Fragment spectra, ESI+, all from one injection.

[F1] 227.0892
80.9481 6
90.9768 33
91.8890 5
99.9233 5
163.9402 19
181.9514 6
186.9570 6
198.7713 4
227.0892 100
Likely inorganic or metal-containing ion. A better scan would help confirm this. (p = 0.78). Eluted at 1.6 min.

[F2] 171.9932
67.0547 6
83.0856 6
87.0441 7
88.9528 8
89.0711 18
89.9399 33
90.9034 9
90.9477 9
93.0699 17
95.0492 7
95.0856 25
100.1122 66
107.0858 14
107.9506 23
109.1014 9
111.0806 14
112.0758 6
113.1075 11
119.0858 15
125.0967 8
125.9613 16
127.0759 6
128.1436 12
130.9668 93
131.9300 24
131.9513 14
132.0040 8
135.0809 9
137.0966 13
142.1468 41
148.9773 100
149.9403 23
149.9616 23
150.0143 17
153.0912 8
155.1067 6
Reads as iron adduct ion (FeC4H8N2O2+). (p = 0.97). Eluted at 1.7 min.

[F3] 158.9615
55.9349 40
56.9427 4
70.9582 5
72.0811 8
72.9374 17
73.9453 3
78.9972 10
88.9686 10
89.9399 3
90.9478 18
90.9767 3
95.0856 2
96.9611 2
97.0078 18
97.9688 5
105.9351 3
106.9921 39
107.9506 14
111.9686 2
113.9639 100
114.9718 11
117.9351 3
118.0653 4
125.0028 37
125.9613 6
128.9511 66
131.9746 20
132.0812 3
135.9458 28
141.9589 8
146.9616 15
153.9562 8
Likely inorganic or metal-containing ion. (p = 0.80). Eluted at 1.7 min.

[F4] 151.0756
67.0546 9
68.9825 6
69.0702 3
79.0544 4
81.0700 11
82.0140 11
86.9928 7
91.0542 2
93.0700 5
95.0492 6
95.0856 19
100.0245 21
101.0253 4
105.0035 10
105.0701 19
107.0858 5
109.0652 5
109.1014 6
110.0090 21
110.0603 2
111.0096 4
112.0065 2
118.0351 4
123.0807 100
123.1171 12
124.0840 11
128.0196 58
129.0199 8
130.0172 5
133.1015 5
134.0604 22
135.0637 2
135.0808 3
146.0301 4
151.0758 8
The ion is C9H11O2+. Some main peaks are unassigned, so the spectrum may be mixed. Eluted at 1.7 min.

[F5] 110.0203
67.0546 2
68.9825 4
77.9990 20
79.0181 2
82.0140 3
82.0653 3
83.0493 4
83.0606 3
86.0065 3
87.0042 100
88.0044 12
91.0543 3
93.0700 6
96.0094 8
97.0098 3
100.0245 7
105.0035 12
Reads as magnesium adduct ion (MgC2H4N3O+). (p = 0.91). Eluted at 1.7 min.

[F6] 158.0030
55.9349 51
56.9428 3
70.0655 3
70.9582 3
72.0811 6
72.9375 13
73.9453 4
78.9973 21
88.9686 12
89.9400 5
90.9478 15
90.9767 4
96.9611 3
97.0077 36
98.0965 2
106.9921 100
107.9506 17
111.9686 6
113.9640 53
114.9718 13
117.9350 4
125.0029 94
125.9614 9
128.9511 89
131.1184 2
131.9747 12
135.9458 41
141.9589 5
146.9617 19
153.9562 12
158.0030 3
Reads as iron adduct ion (FeC5H10O2+). A better scan would help confirm this. (p = 0.95). Eluted at 1.7 min.

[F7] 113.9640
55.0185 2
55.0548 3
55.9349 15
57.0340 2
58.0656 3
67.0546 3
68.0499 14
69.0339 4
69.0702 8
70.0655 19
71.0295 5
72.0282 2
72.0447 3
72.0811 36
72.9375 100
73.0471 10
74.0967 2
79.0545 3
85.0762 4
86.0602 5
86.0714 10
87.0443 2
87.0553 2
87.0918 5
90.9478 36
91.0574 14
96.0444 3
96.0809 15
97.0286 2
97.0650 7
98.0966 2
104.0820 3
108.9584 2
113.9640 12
Reads as iron adduct ion (FeC2H4NO+). (p = 0.97). Eluted at 1.7 min.

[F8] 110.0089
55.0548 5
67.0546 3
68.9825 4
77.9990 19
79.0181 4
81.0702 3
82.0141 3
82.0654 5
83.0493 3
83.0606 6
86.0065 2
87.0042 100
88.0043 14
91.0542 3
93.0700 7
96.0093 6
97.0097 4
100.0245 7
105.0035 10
Reads as magnesium adduct ion (MgC3H4NO2+). A better scan would help confirm this. (p = 0.92). Eluted at 1.7 min.

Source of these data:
Species: Homo sapiens
Instrument: Q Exactive
Study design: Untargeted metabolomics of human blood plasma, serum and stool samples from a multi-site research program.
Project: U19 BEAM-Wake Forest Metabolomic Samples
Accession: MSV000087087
